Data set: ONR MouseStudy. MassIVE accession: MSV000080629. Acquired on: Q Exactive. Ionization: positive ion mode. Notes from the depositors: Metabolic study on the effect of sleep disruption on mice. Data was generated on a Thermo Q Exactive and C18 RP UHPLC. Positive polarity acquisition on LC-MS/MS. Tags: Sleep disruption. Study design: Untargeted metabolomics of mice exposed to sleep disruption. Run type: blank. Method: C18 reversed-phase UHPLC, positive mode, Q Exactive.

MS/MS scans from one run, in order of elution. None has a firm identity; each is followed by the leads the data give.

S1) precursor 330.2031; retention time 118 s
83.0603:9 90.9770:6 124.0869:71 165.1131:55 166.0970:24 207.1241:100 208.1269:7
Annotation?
Unknown.

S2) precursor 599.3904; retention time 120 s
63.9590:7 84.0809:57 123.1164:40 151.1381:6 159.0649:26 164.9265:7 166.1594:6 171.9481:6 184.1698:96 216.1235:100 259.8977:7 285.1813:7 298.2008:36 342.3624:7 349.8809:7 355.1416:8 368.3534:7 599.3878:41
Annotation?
Formula candidates: C31H55N2O9+ (score 0.38, explains 75%).

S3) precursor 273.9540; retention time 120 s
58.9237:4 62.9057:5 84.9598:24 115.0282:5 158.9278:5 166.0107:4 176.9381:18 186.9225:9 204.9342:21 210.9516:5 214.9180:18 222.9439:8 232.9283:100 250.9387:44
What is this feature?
Reads as inorganic or metal-containing ion.

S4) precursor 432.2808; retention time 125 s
87.0442:4 89.0597:100[C4H9O2+ from *CCOCCO] 133.0859:60[C6H13O3+ from *CCOCCOCCO] 134.0892:4 156.0870:3 177.1122:15[C8H17O4+ from *CCOCCOCCOCCO] 193.1372:3 380.4548:3 415.2534:11[C18H39O10+]
Best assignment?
[M+NH4]+ of C18H38O10, probably Nonaethylene glycol, OCCOCCOCCOCCOCCOCCOCCOCCOCCO. Likely class: Organooxygen compounds.
Chance of each structure for C18H38O10 [M+NH4]+: Nonaethylene glycol, OCCOCCOCCOCCOCCOCCOCCOCCOCCO (0.87); other (0.13)

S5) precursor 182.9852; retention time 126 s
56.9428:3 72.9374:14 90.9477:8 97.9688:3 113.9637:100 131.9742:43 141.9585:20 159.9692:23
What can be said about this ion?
Reads as inorganic or metal-containing ion.

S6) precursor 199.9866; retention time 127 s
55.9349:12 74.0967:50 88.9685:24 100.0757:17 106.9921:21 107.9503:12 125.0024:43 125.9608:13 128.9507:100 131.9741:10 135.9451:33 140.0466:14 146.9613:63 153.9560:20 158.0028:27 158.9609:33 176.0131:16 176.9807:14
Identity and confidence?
Reads as inorganic or metal-containing ion.

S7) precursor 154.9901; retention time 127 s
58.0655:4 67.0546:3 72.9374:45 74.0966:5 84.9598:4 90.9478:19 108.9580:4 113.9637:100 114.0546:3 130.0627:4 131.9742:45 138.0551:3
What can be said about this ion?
Reads as inorganic or metal-containing ion.

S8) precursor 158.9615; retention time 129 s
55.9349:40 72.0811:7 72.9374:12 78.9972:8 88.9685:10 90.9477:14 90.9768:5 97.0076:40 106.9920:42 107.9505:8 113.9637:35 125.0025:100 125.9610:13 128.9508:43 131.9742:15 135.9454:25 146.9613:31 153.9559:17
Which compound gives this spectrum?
Reads as inorganic or metal-containing ion.

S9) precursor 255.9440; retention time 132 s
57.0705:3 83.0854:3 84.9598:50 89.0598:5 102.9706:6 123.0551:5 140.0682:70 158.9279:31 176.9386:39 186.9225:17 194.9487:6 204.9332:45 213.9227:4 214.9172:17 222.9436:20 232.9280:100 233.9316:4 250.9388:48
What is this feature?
Reads as inorganic or metal-containing ion.

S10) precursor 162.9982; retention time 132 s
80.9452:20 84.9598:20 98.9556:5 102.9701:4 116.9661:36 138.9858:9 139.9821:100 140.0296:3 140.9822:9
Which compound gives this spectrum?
Reads as inorganic or metal-containing ion.

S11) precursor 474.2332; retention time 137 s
81.0697:5[C6H9+] 84.0810:4[C5H10N+] 102.0914:10[C5H12NO+] 115.0391:7[C5H7O3+] 123.1168:30[C9H15+] 159.0652:28[C7H11O4+] 203.0547:6[C8H11O6+] 214.2288:4 216.1230:100[C10H18NO4+] 217.1257:7 260.1133:39[C11H18NO6+] 415.4841:5 474.2331:43[C22H36NO10+ (precursor)]
What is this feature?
Best ion formula, uncertain: C22H36NO10+.

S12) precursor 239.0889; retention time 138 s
59.0496:19[C3H7O+] 66.0344:4 84.9598:6 87.0442:19[C4H7O2+] 89.0597:23[C4H9O2+] 100.1123:4 109.1251:4 225.2781:5 234.9616:6 239.0887:100[C10H16NaO5+ (precursor)]
What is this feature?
Best ion formula, uncertain: C10H16NaO5+.
Chance of each structure for C10H16O5 [M+Na]+: ethyl 2-acetyloxy-2-ethyl-3-oxobutanoate, CCOC(=O)C(CC)(OC(C)=O)C(C)=O (0.12); other (0.88)

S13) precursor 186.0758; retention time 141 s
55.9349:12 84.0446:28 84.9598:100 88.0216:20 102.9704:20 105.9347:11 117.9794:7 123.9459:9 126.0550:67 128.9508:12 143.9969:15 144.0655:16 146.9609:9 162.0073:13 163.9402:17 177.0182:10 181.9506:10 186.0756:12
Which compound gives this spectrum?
Best ion formula, uncertain: C8H12NO4+. May be an in-source fragment. Much of the strong signal is not assigned to this ion.

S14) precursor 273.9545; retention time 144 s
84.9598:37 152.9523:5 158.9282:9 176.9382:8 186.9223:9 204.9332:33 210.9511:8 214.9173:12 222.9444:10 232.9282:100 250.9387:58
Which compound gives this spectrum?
Reads as inorganic or metal-containing ion.

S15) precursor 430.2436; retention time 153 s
81.0701:11[C6H9+] 90.9767:6 102.0912:6[C5H12NO+] 115.0390:7[C5H7O3+ from *C(=O)CCC(=O)OC] 123.1169:23[C9H15+] 123.1248:3 159.0655:21[C7H11O4+ from *CCOC(=O)CCC(=O)OC] 216.1233:100[C10H18NO4+] 217.1264:11 430.2442:25[C21H36NO8+ (precursor)]
Which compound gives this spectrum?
[M+H]+ of C21H35NO8, probably COC(=O)CCC(=O)OCCN1C(C)(C)CC(OC(=O)CCC(=O)OC)CC1(C)C. Likely class: Carboxylic acids and derivatives.
Chance of each structure for C21H35NO8 [M+H]+: COC(=O)CCC(=O)OCCN1C(C)(C)CC(OC(=O)CCC(=O)OC)CC1(C)C (0.77); other (0.23)

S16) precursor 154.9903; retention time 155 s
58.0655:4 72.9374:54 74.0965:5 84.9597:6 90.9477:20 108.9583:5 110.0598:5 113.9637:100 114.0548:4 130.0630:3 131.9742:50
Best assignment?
Reads as inorganic or metal-containing ion.

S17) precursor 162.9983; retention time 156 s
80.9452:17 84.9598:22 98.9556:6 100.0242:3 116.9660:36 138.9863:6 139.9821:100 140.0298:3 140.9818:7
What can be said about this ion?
Reads as inorganic or metal-containing ion.

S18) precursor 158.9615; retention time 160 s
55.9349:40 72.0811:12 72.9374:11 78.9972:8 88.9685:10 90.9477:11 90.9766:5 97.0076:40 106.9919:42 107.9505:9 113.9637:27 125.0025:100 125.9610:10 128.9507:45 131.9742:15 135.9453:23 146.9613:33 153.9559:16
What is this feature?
Reads as inorganic or metal-containing ion.

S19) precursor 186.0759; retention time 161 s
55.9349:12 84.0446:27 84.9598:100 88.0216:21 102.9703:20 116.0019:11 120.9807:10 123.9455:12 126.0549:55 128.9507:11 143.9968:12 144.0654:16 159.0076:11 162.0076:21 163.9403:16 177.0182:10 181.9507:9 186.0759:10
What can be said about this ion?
Best ion formula, uncertain: C8H12NO4+. This spectrum alone may not be enough to confirm it. Much of the strong signal is not assigned to this ion.

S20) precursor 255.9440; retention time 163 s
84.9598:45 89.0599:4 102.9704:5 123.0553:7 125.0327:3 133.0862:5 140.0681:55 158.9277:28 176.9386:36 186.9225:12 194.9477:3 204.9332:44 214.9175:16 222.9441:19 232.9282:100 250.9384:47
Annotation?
Reads as inorganic or metal-containing ion.

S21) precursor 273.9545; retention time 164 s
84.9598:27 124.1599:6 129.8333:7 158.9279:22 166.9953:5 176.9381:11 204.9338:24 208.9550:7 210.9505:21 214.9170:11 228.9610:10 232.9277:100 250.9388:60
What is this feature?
Reads as inorganic or metal-containing ion.

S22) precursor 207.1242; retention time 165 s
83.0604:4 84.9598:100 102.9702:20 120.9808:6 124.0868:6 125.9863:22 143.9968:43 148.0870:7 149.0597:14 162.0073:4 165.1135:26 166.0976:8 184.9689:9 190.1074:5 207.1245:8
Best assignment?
Ion formula C10H15N4O+; adduct and structure open. A better scan would help confirm this. Much of the strong signal is not assigned to this ion.

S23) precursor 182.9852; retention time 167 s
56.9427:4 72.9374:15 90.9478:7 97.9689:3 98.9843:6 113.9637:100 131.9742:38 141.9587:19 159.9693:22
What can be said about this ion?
Reads as inorganic or metal-containing ion.

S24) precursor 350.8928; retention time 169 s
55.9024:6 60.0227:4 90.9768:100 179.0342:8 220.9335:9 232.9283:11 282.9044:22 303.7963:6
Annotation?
Reads as inorganic or metal-containing ion.

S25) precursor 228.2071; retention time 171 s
57.0704:3 72.0811:100[C4H10N+] 73.0846:6 84.9598:9 90.9767:23 156.1384:57[C9H18NO+] 159.0080:5 162.0073:3 163.9402:6 177.0187:6 181.9509:3 183.1492:59[C10H19N2O+] 184.1520:6 187.0027:3
Annotation?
Best ion formula, uncertain: C12H26N3O+.
